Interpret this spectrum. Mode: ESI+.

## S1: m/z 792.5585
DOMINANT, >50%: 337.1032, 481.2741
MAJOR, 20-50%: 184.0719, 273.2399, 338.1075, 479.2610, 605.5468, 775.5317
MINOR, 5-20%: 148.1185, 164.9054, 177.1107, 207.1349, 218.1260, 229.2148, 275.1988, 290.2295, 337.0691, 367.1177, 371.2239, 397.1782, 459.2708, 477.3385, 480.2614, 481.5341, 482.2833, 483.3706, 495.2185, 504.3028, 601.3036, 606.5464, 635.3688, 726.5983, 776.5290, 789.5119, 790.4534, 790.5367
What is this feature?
Precursor loses NH3 to 775.5317. RT 517 s.

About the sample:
Organism: Homo sapiens
Acquired on: maXis
Study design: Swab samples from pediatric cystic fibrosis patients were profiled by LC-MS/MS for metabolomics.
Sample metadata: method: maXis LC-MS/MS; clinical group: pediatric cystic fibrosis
Title: Pediatric CF samples
